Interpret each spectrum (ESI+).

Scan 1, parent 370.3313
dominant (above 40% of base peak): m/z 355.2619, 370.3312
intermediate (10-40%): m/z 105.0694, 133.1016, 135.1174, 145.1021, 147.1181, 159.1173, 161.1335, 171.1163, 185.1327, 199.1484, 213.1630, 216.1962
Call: Best ion formula, uncertain: C22H44NO3+. This scan alone may not settle the call. Estimated probability 0.89. tR 144 s.

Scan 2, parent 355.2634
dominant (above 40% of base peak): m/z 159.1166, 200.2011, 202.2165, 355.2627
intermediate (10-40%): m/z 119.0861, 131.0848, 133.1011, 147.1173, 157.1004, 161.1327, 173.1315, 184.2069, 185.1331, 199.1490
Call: Assigned ions: 199.1490 C15H19+, 185.1331 C14H17+, 159.1166 C12H15+, 133.1011 C10H13+. Ion formula C24H35O2+; adduct and structure open. Class: Steroids and steroid derivatives. May be an in-source fragment. Estimated probability 0.99. tR 145 s.

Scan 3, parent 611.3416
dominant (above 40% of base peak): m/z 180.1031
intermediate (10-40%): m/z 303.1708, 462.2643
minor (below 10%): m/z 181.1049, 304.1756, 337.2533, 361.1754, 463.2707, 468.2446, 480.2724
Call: Fragments: 337.2533 C24H33O+, 303.1708 C17H23N2O3+, 180.1031 C10H14NO2+. Best ion formula, uncertain: C33H47N4O7+. Estimated probability 0.62. tR 143 s.
Chance of each structure for C33H46N4O7 [M+H]+: 0.06 CCC1C(C=C2NC(Cc3[nH]c(CC4NC(=O)C(C(C)O)=C4C)c(C)c3CCC(=O)O)=C(CCC(=O)O)C2C)NC(=O)C1C; 0.05 CC=C1C(O)NC(Cc2[nH]c(C=c3[nH]c(=C(O)C4NC(=O)C(C)C4CC)c(C)c3CCC(=O)O)c(CCC(=O)O)c2C)C1C; 0.03 CCC1=C(C)C(Cc2[nH]c(Cc3[nH]c(CC4NC(O)C(C)C4CC)c(C)c3CCC(=O)O)c(CCC(=O)O)c2CO)=NC1=O; 0.86 none of these

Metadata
Organism or sample type: Mus musculus
Mass spectrometer: impact
Sample: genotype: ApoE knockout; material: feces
Dataset: ApoE-Knockout Mice Hypoxia Antibiotics
